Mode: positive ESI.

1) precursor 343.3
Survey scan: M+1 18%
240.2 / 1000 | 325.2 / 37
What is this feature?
The ion is C19H39N2O3+. This scan alone may not settle the call. Estimated probability 0.96. Eluted at 30.9 min. Energy setting: 35.

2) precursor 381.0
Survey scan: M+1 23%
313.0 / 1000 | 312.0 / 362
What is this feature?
Reads as metal adduct ion. Estimated probability 0.57. Eluted at 30.9 min. Energy setting: 35.

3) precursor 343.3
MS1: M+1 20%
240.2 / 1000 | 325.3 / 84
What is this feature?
The ion is C19H39N2O3+. This scan alone may not settle the call. Eluted at 30.9 min. Energy setting: 35.

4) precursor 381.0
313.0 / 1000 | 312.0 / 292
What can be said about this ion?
Reads as inorganic or metal-containing ion. This scan alone may not settle the call. Estimated probability 0.78. Eluted at 30.9 min. Energy setting: 35.

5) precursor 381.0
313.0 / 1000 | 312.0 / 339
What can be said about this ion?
Reads as inorganic or metal-containing ion. Estimated probability 0.80. Eluted at 30.9 min. Energy setting: 35.

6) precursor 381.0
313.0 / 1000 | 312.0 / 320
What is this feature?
Reads as inorganic or metal-containing ion. This scan alone may not settle the call. Estimated probability 0.78. Eluted at 31.0 min. Energy setting: 35.

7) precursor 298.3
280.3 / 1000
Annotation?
Ion formula probably C18H36NO2+. Eluted at 31.1 min. Energy setting: 35.

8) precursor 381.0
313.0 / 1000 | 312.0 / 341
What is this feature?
Reads as inorganic or metal-containing ion. This scan alone may not settle the call. Estimated probability 0.78. Eluted at 31.1 min. Energy setting: 35.

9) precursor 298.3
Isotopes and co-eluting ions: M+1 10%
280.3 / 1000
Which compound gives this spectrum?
Ion formula probably C18H36NO2+. This scan alone may not settle the call. Eluted at 31.1 min. Energy setting: 35.

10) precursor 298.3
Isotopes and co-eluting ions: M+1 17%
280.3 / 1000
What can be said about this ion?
Ion formula probably C18H36NO2+. This scan alone may not settle the call. Eluted at 31.1 min. Energy setting: 35.

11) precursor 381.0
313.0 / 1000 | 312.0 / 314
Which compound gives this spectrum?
Reads as inorganic or metal-containing ion. This scan alone may not settle the call. Estimated probability 0.78. Eluted at 31.1 min. Energy setting: 35.

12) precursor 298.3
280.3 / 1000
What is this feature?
Ion formula probably C18H36NO2+. This scan alone may not settle the call. Eluted at 31.2 min. Energy setting: 35.

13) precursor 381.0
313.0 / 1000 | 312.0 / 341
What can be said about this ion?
Reads as inorganic or metal-containing ion. This scan alone may not settle the call. Estimated probability 0.78. Eluted at 31.2 min. Energy setting: 35.

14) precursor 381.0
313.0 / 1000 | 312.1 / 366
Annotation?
Reads as inorganic or metal-containing ion. This scan alone may not settle the call. Estimated probability 0.78. Eluted at 31.3 min. Energy setting: 35.

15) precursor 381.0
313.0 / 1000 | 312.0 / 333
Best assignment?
Reads as inorganic or metal-containing ion. This scan alone may not settle the call. Estimated probability 0.78. Eluted at 31.3 min. Energy setting: 35.

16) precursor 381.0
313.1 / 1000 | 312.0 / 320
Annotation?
Reads as inorganic or metal-containing ion. This scan alone may not settle the call. Estimated probability 0.78. Eluted at 31.4 min. Energy setting: 35.

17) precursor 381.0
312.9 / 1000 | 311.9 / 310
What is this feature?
Reads as inorganic or metal-containing ion. This scan alone may not settle the call. Estimated probability 0.78. Eluted at 31.4 min. Energy setting: 35.

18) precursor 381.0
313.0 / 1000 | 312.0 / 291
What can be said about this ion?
Reads as inorganic or metal-containing ion. This scan alone may not settle the call. Estimated probability 0.78. Eluted at 31.4 min. Energy setting: 35.

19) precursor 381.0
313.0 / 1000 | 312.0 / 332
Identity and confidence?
Reads as inorganic or metal-containing ion. This scan alone may not settle the call. Estimated probability 0.78. Eluted at 31.5 min. Energy setting: 35.

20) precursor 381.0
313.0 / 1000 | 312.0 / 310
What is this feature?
Reads as inorganic or metal-containing ion. This scan alone may not settle the call. Estimated probability 0.78. Eluted at 31.5 min. Energy setting: 35.

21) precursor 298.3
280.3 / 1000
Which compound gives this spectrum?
Ion formula probably C18H36NO2+. Eluted at 31.5 min. Energy setting: 35.

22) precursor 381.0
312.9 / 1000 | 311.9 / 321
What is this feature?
Reads as inorganic or metal-containing ion. This scan alone may not settle the call. Estimated probability 0.78. Eluted at 31.6 min. Energy setting: 35.

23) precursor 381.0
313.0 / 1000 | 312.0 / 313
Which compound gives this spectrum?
Reads as inorganic or metal-containing ion. This scan alone may not settle the call. Estimated probability 0.78. Eluted at 31.6 min. Energy setting: 35.

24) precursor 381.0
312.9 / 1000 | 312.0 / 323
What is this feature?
Reads as inorganic or metal-containing ion. This scan alone may not settle the call. Estimated probability 0.78. Eluted at 31.7 min. Energy setting: 35.

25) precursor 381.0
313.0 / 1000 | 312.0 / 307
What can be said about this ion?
Reads as inorganic or metal-containing ion. This scan alone may not settle the call. Estimated probability 0.78. Eluted at 31.7 min. Energy setting: 35.

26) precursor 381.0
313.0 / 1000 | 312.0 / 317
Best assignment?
Reads as inorganic or metal-containing ion. This scan alone may not settle the call. Estimated probability 0.78. Eluted at 31.8 min. Energy setting: 35.

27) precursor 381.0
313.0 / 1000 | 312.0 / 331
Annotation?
Reads as inorganic or metal-containing ion. This scan alone may not settle the call. Estimated probability 0.78. Eluted at 31.8 min. Energy setting: 35.

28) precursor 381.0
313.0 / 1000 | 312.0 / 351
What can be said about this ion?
Reads as inorganic or metal-containing ion. This scan alone may not settle the call. Estimated probability 0.78. Eluted at 31.9 min. Energy setting: 35.

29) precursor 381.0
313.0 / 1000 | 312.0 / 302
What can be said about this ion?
Reads as inorganic or metal-containing ion. This scan alone may not settle the call. Estimated probability 0.78. Eluted at 31.9 min. Energy setting: 35.

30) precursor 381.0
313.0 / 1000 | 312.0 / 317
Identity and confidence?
Reads as inorganic or metal-containing ion. This scan alone may not settle the call. Estimated probability 0.78. Eluted at 32.0 min. Energy setting: 35.

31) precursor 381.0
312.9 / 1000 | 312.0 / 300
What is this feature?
Reads as inorganic or metal-containing ion. This scan alone may not settle the call. Estimated probability 0.78. Eluted at 32.0 min. Energy setting: 35.

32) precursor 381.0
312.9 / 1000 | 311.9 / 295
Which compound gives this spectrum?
Reads as inorganic or metal-containing ion. This scan alone may not settle the call. Estimated probability 0.78. Eluted at 32.1 min. Energy setting: 35.

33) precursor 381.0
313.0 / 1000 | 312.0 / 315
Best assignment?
Reads as inorganic or metal-containing ion. This scan alone may not settle the call. Estimated probability 0.78. Eluted at 32.5 min. Energy setting: 35.

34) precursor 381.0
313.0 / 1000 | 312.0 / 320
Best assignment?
Reads as inorganic or metal-containing ion. This scan alone may not settle the call. Estimated probability 0.78. The spectrum may be mixed. Eluted at 32.7 min. Energy setting: 35.

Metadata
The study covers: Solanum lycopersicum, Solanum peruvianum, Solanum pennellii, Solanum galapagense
Acquired on: LTQ-FT (Thermo Fisher Scientific)
This injection: organism: Solanum peruvianum; tissue: fruit; cultivar: LA0372
Title: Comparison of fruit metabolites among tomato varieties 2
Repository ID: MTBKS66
